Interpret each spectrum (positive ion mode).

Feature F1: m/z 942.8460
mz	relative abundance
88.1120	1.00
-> Tentative composition C60H112NO6+. Class: Glycerolipids. Confidence 0.84. Retention 24.1 min. CE 27.5.

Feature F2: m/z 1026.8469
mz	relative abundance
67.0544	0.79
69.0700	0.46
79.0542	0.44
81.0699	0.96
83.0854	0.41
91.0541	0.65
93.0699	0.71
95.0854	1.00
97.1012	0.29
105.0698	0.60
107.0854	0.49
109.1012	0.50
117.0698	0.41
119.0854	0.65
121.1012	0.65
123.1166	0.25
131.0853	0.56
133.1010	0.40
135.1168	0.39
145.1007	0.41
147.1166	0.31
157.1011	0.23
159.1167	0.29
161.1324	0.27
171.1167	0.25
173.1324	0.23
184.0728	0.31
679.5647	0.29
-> Small ions: 173.1324 C13H17+, 171.1167 C13H15+, 161.1324 C12H17+, 159.1167 C12H15+, 157.1011 C12H13+, 147.1166 C11H15+, 145.1007 C11H13+, 135.1168 C10H15+, 133.1010 C10H13+, 131.0853 C10H11+, 123.1166 C9H15+, 121.1012 C9H13+, 119.0854 C9H11+, 117.0698 C9H9+, 109.1012 C8H13+, 107.0854 C8H11+, 105.0698 C8H9+, 97.1012 C7H13+, 95.0854 C7H11+, 93.0699 C7H9+, 91.0541 C7H7+, 83.0854 C6H11+, 81.0699 C6H9+, 79.0542 C6H7+, 69.0700 C5H9+, 67.0544 C5H7+. Commonly read as 91.0541 (benzyl or tropylium), though other structures fit. Retention 24.1 min. CE 27.5.

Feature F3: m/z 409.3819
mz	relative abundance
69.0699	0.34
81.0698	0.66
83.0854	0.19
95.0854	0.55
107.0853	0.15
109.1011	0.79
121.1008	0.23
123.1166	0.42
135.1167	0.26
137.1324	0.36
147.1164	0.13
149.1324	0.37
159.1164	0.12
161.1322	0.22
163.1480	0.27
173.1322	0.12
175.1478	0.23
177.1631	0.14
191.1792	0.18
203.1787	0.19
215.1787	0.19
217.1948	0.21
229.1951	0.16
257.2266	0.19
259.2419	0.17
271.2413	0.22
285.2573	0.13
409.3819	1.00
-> Tentative composition C30H49+. This spectrum alone may not be enough to confirm it. Confidence 0.63. Retention 24.1 min. CE 27.5.
Peak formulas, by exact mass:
  409.3819 C30H49+ precursor
  285.2573 C21H33+
  271.2413 C20H31+
  259.2419 C19H31+
  257.2266 C19H29+
  229.1951 C17H25+
  217.1948 C16H25+
  215.1787 C16H23+
  203.1787 C15H23+
  191.1792 C14H23+
  177.1631 C13H21+
  175.1478 C13H19+
  173.1322 C13H17+
  163.1480 C12H19+
  161.1322 C12H17+
  159.1164 C12H15+
  149.1324 C11H17+
  147.1164 C11H15+
  137.1324 C10H17+
  135.1167 C10H15+
  123.1166 C9H15+
  121.1008 C9H13+
  109.1011 C8H13+
  107.0853 C8H11+
  95.0854 C7H11+
  83.0854 C6H11+
  81.0698 C6H9+
  69.0699 C5H9+

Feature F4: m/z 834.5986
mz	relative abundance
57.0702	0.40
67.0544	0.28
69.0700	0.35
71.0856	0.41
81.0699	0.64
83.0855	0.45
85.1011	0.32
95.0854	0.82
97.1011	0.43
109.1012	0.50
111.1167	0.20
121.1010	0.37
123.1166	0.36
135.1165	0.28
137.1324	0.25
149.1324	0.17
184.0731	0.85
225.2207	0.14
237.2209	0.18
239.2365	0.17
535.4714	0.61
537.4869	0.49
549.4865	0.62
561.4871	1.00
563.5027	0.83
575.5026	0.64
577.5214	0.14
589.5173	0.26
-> Likely the lipid PC 40:6 (C48H84NO8P, [M+H]+). A better scan would help confirm this. Confidence 0.83. The spectrum may be mixed. Retention 24.1 min. CE 27.5.
Peak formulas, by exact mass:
  589.5173 C38H69O4+
  577.5214 C40H67NO+•
  575.5026 C37H67O4+
  563.5027 C36H67O4+
  561.4871 C36H65O4+
  549.4865 C35H65O4+
  537.4869 C34H65O4+
  535.4714 C34H63O4+
  239.2365 C16H31O+
  237.2209 C16H29O+
  225.2207 C15H29O+
  149.1324 C11H17+
  137.1324 C10H17+
  135.1165 C10H15+
  123.1166 C9H15+
  121.1010 C9H13+
  111.1167 C8H15+
  109.1012 C8H13+
  97.1011 C7H13+
  95.0854 C7H11+
  85.1011 C6H13+
  83.0855 C6H11+
  81.0699 C6H9+
  71.0856 C5H11+
  69.0700 C5H9+
  67.0544 C5H7+
  57.0702 C4H9+

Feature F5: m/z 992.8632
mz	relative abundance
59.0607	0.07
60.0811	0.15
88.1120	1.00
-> Tentative composition C64H114NO6+. Confidence 0.61. Retention 24.1 min. CE 27.5.

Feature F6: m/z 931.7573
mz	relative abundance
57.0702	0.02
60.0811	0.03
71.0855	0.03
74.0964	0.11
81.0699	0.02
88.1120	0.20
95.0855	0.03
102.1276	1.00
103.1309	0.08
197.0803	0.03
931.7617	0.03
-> Small ions: 102.1276 C6H16N+, 88.1120 C5H14N+, 74.0964 C4H12N+. The spectrum may be mixed. Retention 24.1 min. CE 27.5.

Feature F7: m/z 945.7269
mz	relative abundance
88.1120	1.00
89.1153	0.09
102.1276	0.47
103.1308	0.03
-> Tentative composition C59H102KO6+. Another ion of the same compound would help confirm this. Some main peaks are unassigned, so the spectrum may be mixed. Retention 24.1 min. CE 27.5.

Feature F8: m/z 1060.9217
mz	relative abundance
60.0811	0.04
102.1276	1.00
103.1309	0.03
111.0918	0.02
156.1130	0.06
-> Small ions: 156.1130 C7H14N3O+, 102.1276 C6H16N+. Retention 24.1 min. CE 27.5.

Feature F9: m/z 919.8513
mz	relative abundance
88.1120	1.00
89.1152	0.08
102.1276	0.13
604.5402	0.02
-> Tentative composition C58H112NO6+. What was isolated is the M+1 isotope of that ion. Confidence 0.79. Retention 24.1 min. CE 27.5.

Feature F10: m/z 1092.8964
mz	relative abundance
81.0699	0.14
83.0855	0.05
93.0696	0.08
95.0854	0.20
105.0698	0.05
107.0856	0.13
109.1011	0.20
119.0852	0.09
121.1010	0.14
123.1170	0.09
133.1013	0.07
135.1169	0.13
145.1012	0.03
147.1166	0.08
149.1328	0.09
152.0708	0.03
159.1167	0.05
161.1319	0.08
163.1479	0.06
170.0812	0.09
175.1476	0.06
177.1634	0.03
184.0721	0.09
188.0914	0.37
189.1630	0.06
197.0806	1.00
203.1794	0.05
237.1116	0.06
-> Small ions: 170.0812 C8H12NO3+, 163.1479 C12H19+, 161.1319 C12H17+, 159.1167 C12H15+, 149.1328 C11H17+, 147.1166 C11H15+, 135.1169 C10H15+, 133.1013 C10H13+, 123.1170 C9H15+, 121.1010 C9H13+, 119.0852 C9H11+, 109.1011 C8H13+, 107.0856 C8H11+, 105.0698 C8H9+, 95.0854 C7H11+, 93.0696 C7H9+, 81.0699 C6H9+. Retention 24.1 min. CE 27.5.

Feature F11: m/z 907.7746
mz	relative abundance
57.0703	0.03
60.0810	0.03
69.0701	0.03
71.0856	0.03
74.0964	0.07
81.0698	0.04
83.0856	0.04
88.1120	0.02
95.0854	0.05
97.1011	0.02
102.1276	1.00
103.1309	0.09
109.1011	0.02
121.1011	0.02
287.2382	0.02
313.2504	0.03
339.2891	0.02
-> Small ions: 102.1276 C6H16N+, 95.0854 C7H11+, 74.0964 C4H12N+. Retention 24.1 min. CE 27.5.

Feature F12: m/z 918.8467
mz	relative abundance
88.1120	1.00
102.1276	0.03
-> Tentative composition C58H112NO6+. Class: Glycerolipids. Confidence 0.87. Retention 24.2 min. CE 27.5.

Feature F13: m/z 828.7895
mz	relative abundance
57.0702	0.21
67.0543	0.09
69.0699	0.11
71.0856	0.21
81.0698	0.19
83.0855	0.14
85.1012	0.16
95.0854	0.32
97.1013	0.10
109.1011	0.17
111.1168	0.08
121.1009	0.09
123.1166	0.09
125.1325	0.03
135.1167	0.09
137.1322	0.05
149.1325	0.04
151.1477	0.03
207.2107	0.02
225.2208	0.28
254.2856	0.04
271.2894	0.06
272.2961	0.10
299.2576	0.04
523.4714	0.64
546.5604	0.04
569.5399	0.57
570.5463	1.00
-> Small ions: 137.1322 C10H17+, 135.1167 C10H15+, 123.1166 C9H15+, 121.1009 C9H13+, 111.1168 C8H15+, 109.1011 C8H13+, 97.1013 C7H13+, 95.0854 C7H11+, 85.1012 C6H13+, 83.0855 C6H11+, 81.0698 C6H9+, 71.0856 C5H11+, 69.0699 C5H9+, 67.0543 C5H7+, 57.0702 C4H9+. Retention 24.2 min. CE 27.5.

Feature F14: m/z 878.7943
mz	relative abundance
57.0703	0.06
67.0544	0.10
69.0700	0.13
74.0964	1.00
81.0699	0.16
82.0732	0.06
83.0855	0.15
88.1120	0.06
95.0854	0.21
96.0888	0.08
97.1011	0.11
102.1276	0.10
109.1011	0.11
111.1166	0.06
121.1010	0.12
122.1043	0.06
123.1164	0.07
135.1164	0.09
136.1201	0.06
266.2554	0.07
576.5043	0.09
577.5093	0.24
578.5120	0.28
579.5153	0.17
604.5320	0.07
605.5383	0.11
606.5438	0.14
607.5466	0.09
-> Small ions: 135.1164 C10H15+, 123.1164 C9H15+, 121.1010 C9H13+, 111.1166 C8H15+, 109.1011 C8H13+, 102.1276 C6H16N+, 97.1011 C7H13+, 95.0854 C7H11+, 88.1120 C5H14N+, 83.0855 C6H11+, 81.0699 C6H9+, 74.0964 C4H12N+, 69.0700 C5H9+, 67.0544 C5H7+, 57.0703 C4H9+. Retention 24.2 min. CE 27.5.

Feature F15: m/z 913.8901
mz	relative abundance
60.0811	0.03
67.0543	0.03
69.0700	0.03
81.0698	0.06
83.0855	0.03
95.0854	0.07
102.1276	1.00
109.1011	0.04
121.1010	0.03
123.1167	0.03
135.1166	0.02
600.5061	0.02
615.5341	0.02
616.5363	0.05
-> Small ions: 102.1276 C6H16N+, 95.0854 C7H11+, 81.0698 C6H9+. The spectrum may be mixed. Retention 24.2 min. CE 27.5.

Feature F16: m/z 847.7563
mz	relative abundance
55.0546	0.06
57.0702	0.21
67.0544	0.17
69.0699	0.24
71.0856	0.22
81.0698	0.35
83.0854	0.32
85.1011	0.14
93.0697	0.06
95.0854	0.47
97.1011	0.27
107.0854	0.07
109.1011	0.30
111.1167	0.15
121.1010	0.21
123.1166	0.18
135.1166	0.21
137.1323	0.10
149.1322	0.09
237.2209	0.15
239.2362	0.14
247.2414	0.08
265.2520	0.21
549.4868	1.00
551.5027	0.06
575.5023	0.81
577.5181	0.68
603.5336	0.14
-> Tentative composition C53H100NO6+. Retention 24.2 min. CE 27.5.

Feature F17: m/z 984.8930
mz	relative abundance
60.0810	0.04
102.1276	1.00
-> Tentative composition C63H118NO6+. Confidence 0.72. Retention 24.2 min. CE 27.5.

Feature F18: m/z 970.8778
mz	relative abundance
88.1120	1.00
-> Tentative composition C62H116NO6+. A better scan would help confirm this. Confidence 0.87. Retention 24.2 min. CE 27.5.

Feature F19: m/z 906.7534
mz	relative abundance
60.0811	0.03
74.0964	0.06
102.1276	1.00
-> Tentative composition C58H100NO6+. A better scan would help confirm this. Confidence 0.87. The spectrum may be mixed. Retention 24.2 min. CE 27.5.

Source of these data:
MS platform: Thermo Q Exactive Orbitrap
Study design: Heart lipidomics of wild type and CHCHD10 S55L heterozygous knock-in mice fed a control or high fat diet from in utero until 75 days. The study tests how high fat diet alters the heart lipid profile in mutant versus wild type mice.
Run type: pooled QC
Method: positive mode
Sample metadata: chromatography: Reversed phase; Imtakt Cadenza CD-C18 (150 x 2.1mm, 3um); treatment: Control Diet; genotype: WT
Title: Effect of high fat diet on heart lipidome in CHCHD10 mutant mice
